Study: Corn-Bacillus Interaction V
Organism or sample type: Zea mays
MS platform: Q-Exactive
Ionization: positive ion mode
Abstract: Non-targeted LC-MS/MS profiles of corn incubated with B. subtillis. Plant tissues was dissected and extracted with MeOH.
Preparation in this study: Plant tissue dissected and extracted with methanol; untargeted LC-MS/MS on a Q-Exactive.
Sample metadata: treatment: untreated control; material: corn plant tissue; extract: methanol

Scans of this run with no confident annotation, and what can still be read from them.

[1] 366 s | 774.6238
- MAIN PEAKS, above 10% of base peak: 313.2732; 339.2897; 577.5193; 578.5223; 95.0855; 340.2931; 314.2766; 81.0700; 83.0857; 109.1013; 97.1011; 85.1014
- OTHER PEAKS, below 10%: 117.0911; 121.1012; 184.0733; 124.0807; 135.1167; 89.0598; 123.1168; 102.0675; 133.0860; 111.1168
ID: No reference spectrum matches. No confident formula. By mass alone: 135.1167 C10H15+, 133.0860 C6H13O3+, 123.1168 C9H15+, 121.1012 C9H13+, 117.0911 C6H13O2+, 111.1168 C8H15+, 109.1013 C8H13+, 97.1011 C7H13+, 95.0855 C7H11+, 89.0598 C4H9O2+, 85.1014 C6H13+, 83.0857 C6H11+, 81.0700 C6H9+.

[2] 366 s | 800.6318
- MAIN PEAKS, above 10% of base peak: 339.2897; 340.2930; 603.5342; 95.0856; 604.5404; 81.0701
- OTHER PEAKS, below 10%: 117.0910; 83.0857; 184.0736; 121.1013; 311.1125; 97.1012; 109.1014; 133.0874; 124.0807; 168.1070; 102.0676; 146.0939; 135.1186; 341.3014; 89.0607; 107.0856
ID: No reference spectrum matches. No confident formula. By mass alone: 121.1013 C9H13+, 117.0910 C6H13O2+, 109.1014 C8H13+, 97.1012 C7H13+, 95.0856 C7H11+, 83.0857 C6H11+, 81.0701 C6H9+.

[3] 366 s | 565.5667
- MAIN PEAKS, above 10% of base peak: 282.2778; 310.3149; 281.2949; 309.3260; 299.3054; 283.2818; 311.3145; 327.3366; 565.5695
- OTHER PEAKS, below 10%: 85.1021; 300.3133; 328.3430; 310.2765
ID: The ion is C36H73N2O2+. This scan alone may not settle the call.
